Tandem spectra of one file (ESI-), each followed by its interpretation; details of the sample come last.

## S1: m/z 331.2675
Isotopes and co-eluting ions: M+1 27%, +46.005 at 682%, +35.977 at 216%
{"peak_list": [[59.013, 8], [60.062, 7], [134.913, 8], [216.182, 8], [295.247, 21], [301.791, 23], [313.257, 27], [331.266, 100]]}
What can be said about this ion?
Tentative composition C19H39O2S-. A better scan would help confirm this. It comes off at 174 s. CE 40.

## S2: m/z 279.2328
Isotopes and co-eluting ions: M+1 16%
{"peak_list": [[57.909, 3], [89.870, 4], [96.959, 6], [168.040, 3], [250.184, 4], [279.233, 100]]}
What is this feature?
Tentative composition C18H31O2-. A better scan would help confirm this. It comes off at 175 s. CE 40.

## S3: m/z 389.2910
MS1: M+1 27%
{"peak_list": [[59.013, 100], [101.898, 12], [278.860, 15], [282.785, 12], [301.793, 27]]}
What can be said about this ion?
Tentative composition C21H41O6-. A better scan would help confirm this. It comes off at 175 s. CE 40.

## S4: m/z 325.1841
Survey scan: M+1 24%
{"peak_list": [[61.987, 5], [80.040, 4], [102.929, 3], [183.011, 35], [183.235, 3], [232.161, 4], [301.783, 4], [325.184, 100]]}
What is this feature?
Composition C18H29O3S-; not identified further. Likely class: Benzene and substituted derivatives. A better scan would help confirm this. It comes off at 175 s. CE 40.
Assigned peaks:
- 183.011 C8H7O3S-
- 325.184 C18H29O3S- (precursor)

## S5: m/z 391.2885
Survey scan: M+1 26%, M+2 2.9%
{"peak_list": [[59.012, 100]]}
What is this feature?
Tentative composition C21H41O6-. What was isolated is the M+2 isotope of that ion. It comes off at 175 s. CE 40.

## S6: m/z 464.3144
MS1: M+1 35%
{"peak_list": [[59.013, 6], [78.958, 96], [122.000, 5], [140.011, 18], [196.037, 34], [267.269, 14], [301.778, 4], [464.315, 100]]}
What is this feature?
Tentative composition C23H47NO6P-. A better scan would help confirm this. It comes off at 177 s. CE 40.

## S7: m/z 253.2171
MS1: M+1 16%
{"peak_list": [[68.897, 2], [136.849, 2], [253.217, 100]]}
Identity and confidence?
Tentative composition C16H29O2-. A better scan would help confirm this. It comes off at 177 s. CE 40.

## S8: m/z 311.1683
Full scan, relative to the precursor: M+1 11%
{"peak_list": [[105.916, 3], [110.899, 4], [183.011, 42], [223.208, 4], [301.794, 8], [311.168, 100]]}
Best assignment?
Likely formula C17H28O3S ([M-H]-, ion C17H27O3S-). A better scan would help confirm this. It comes off at 178 s. CE 40.
Chance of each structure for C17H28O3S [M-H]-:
- 4-undecan-3-ylbenzenesulfonic acid, CCCCCCCCC(CC)c1ccc(S(=O)(=O)O)cc1 0.12
- 4-undecan-6-ylbenzenesulfonic acid, CCCCCC(CCCCC)c1ccc(S(=O)(=O)O)cc1 0.10
- C11-LAS, CCCCCCC(CCCC)c1ccc(S(=O)(=O)O)cc1 0.06
- 4-undecan-2-ylbenzenesulfonic acid, CCCCCCCCCC(C)c1ccc(S(=O)(=O)O)cc1 0.06
- something else 0.66
Assigned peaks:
- 183.011 C8H7O3S-
- 311.168 C17H27O3S- (precursor)

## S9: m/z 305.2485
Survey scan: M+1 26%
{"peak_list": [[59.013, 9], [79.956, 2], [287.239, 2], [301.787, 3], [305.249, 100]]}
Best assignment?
Composition C20H33O2-; not identified further. A better scan would help confirm this. It comes off at 178 s. CE 40.

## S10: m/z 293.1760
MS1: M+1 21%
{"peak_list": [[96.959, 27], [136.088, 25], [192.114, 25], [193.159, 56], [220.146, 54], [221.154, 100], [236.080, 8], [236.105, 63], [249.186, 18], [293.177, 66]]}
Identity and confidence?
Mass differences fit CO2 to 249.186. It comes off at 178 s. CE 40.

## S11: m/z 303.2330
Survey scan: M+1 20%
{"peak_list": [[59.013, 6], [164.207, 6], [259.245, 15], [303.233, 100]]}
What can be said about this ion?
Tentative composition C20H31O2-. A better scan would help confirm this. It comes off at 178 s. CE 40.

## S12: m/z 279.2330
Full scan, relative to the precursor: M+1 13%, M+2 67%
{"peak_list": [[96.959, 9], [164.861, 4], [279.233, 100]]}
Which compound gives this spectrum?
Tentative composition C18H31O2-. A better scan would help confirm this. It comes off at 179 s. CE 40.

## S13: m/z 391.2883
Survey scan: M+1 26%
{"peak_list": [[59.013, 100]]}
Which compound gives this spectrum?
Tentative composition C21H41O6-. What was isolated is the M+2 isotope of that ion. It comes off at 180 s. CE 40.

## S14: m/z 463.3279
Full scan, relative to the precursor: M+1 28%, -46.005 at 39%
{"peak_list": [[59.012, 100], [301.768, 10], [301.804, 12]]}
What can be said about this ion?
Tentative composition C24H47O8-. A better scan would help confirm this. It comes off at 180 s. CE 40.

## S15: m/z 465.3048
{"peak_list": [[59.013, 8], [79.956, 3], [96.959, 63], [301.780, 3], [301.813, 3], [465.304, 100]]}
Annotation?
Tentative composition C27H45O4S-. It comes off at 182 s. CE 40.

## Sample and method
Species: Homo sapiens; Rickettsia parkeri
MS platform: Thermo Q Exactive HF hybrid Orbitrap
Preparation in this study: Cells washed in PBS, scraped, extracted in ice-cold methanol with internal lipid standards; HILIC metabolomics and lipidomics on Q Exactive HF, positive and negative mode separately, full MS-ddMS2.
Sample: treatment: Rickettsia parkeri infection; strain: A549; time: 4 days; material: A549 cells
Dataset: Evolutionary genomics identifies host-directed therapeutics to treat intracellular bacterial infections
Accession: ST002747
